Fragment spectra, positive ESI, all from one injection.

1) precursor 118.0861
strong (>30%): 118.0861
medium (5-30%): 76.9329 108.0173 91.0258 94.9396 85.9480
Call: Composition C5H12NO2+; not identified further. RT 504 s.

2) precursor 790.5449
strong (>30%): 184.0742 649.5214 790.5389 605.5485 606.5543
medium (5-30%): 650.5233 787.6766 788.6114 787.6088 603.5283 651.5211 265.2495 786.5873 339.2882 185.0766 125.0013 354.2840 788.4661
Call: Best ion formula, uncertain: C45H77NO8P+. This scan alone may not settle the call. RT 525 s.
Peak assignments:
339.2882: C21H39O3+
605.5485: C39H73O4+
649.5214: C43H69O4+

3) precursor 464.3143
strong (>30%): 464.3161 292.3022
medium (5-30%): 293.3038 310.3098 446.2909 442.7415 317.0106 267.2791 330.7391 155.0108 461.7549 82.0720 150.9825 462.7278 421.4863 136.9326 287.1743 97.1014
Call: Composition C23H47NO6P+; not identified further. This scan alone may not settle the call. RT 532 s.

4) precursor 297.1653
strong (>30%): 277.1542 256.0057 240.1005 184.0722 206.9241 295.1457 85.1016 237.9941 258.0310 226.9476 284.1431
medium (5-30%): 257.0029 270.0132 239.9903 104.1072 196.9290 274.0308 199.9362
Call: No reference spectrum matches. Formula: undetermined. RT 510 s.

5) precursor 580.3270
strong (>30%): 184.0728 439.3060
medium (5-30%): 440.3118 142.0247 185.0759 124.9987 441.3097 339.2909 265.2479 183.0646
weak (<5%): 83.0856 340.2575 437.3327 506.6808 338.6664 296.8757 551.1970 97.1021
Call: Best ion formula, uncertain: C27H51NO10P+. Class: Glycerophospholipids. RT 530 s.
Peak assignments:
83.0856: C6H11+
97.1021: C7H13+
124.9987: C2H6O4P+
142.0247: C2H9NO4P+
183.0646: C9H11O4+
184.0728: C5H15NO4P+
439.3060: C25H43O6+

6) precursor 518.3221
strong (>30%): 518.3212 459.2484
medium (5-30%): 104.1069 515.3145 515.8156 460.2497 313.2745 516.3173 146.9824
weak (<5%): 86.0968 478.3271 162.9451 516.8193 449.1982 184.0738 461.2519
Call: Probably LPC 16:0, C24H50NO7P, as [M+Na]+. RT 509 s.
Peak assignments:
86.0968: C5H12N+
104.1069: C5H14NO+
146.9824: C2H5NaO4P+
313.2745: C19H37O3+
459.2484: C21H41NaO7P+ (C3H9N lost)
518.3212: C24H50NNaO7P+ precursor

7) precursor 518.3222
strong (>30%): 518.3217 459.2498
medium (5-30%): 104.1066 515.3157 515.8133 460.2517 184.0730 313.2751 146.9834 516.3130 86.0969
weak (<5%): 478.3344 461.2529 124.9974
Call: Probably LPC 16:0, C24H50NO7P, as [M+Na]+. RT 511 s.
Peak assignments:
86.0969: C5H12N+
104.1066: C5H14NO+
146.9834: C4H4O4P+
459.2498: C21H41NaO7P+ (C3H9N lost)
518.3217: C24H50NNaO7P+ precursor

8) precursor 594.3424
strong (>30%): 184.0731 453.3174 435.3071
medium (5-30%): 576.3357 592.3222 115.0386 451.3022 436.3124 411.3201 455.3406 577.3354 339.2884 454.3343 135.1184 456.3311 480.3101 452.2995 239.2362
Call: Best ion formula, uncertain: C28H53NO10P+. This scan alone may not settle the call. RT 533 s.
Peak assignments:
115.0386: C5H7O3+
184.0731: C5H15NO4P+
239.2362: C16H31O+
339.2884: C21H39O3+
411.3201: C21H48O5P+
435.3071: C26H43O5+
451.3022: C26H43O6+
452.2995: C25H42NO6+
453.3174: C26H45O6+
456.3311: C25H46NO6+
480.3101: C23H47NO7P+

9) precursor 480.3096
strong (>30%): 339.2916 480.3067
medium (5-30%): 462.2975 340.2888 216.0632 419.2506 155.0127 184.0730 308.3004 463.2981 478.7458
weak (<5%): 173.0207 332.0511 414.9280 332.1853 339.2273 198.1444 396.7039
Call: Composition C23H47NO7P+; not identified further. RT 516 s.

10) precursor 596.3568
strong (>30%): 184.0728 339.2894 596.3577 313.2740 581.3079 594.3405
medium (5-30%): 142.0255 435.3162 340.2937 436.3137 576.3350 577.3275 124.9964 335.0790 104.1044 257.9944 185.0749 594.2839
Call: Best ion formula, uncertain: C28H55NO10P+. RT 523 s.
Peak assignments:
142.0255: C2H9NO4P+
184.0728: C5H15NO4P+
313.2740: C19H37O3+
339.2894: C21H39O3+
596.3577: C28H55NO10P+ precursor

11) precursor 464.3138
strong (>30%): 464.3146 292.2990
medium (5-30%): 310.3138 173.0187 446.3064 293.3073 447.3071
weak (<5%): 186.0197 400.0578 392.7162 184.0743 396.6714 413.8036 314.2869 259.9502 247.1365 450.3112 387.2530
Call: Tentatively the lipid LPE O-18:2 (C23H46NO6P, [M+H]+). RT 531 s.
Peak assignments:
292.2990: C20H38N+
464.3146: C23H47NO6P+ precursor

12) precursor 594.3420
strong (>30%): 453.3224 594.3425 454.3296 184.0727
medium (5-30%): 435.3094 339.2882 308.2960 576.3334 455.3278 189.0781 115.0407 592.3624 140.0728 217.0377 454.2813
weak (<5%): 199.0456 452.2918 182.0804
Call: Best ion formula, uncertain: C28H53NO10P+. RT 531 s.
Peak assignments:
182.0804: C9H12NO3+
184.0727: C5H15NO4P+
308.2960: C20H38NO+
339.2882: C21H39O3+
435.3094: C26H43O5+
452.2918: C25H43NO4P+
453.3224: C26H45O6+
454.2813: C24H40NO7+
454.3296: C22H49NO6P+
455.3278: C26H48O4P+
594.3425: C28H53NO10P+ precursor

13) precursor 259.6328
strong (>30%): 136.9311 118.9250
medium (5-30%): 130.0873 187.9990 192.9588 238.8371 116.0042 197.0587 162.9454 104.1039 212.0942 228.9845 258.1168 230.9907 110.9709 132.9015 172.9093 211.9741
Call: Reads as inorganic or metal-containing ion. This scan alone may not settle the call. RT 520 s.

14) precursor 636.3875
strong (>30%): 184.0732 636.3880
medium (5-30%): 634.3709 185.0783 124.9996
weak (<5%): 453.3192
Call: Best ion formula, uncertain: C31H59NO10P+. RT 534 s.
Peak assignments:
124.9996: C2H6O4P+
184.0732: C5H15NO4P+
636.3880: C31H59NO10P+ precursor

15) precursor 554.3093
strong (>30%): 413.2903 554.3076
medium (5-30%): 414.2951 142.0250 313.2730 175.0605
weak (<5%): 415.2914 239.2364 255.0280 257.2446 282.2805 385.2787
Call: Probably PE 20:1;O2, C25H48NO10P, as [M+H]+. RT 517 s.
Peak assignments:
142.0250: C2H9NO4P+
175.0605: C7H11O5+
239.2364: C16H31O+
313.2730: C19H37O3+
413.2903: C23H41O6+
554.3076: C25H49NO10P+ precursor

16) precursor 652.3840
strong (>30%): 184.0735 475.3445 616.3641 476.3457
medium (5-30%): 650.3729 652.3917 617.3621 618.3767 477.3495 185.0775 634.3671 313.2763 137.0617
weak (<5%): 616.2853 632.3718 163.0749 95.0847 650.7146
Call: Best ion formula, uncertain: C31H59NO11P+. RT 516 s.
Peak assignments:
184.0735: C5H15NO4P+
475.3445: C29H47O5+
634.3671: C31H57NO10P+ (H2O lost)

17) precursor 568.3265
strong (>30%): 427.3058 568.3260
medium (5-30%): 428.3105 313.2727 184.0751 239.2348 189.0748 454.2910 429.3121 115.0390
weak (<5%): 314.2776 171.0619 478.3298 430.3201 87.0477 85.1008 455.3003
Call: Best ion formula, uncertain: C26H51NO10P+. RT 521 s.
Peak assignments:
115.0390: C5H7O3+
184.0751: C12H10NO+
189.0748: C8H13O5+
239.2348: C16H31O+
313.2727: C19H37O3+
427.3058: C24H43O6+
454.2910: C21H45NO7P+
478.3298: C24H49NO6P+ (C2H2O4 lost)
568.3260: C26H51NO10P+ precursor

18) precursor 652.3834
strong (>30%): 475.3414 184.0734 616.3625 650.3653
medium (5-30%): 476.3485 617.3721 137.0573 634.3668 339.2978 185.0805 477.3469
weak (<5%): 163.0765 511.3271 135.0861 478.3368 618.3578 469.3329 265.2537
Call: Best ion formula, uncertain: C31H59NO11P+. RT 517 s.
Peak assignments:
184.0734: C5H15NO4P+
185.0805: C9H13O4+
475.3414: C29H47O5+
476.3485: C25H51NO5P+
478.3368: C24H48NO8+
511.3271: C28H47O8+
616.3625: C31H55NO9P+ (2 H2O lost)
634.3668: C31H57NO10P+ (H2O lost)

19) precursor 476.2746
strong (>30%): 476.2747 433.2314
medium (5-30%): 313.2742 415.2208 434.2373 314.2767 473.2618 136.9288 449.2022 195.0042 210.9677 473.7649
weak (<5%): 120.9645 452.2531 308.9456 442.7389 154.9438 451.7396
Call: Tentatively the lipid LPE 16:0 (C21H44NO7P, [M+Na]+). This scan alone may not settle the call. RT 506 s.
Peak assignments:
313.2742: C19H37O3+
415.2208: C19H37NaO6P+ (C2H7NO lost)
433.2314: C19H39NaO7P+ (C2H5N lost)
476.2747: C21H44NNaO7P+ precursor

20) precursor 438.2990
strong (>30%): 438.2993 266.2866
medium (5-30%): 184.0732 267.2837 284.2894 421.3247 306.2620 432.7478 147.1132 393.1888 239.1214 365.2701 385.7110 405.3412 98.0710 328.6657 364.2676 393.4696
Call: Composition C21H45NO6P+; not identified further. This scan alone may not settle the call. RT 522 s.

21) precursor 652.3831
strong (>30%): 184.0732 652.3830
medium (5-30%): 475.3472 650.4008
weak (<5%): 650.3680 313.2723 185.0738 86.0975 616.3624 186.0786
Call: Best ion formula, uncertain: C31H59NO11P+. RT 521 s.
Peak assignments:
184.0732: C5H15NO4P+
313.2723: C19H37O3+
652.3830: C31H59NO11P+ precursor

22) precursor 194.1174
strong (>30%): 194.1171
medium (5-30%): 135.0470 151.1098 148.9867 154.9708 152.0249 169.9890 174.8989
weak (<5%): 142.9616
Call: Best ion formula, uncertain: C11H16NO2+. RT 513 s.

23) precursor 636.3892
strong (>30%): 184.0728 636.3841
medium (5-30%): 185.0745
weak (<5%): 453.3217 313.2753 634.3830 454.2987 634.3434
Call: Ion C31H59NO10P+, likely [M+H]+ of C31H58NO10P; structure open. RT 534 s.
Peak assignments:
184.0728: C5H15NO4P+
453.3217: C26H45O6+
636.3841: C31H59NO10P+ precursor

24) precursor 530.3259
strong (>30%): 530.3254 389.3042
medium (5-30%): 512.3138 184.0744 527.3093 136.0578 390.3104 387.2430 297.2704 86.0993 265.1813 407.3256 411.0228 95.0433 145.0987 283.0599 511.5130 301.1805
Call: Best ion formula, uncertain: C27H49NO7P+. This scan alone may not settle the call. RT 528 s.

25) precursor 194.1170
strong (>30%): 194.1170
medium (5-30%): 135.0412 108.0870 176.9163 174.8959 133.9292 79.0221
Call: Best ion formula, uncertain: C11H16NO2+. RT 515 s.

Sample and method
Sample origin: Mus musculus
MS platform: maXis
Project: CalTech murine model autism study
Repository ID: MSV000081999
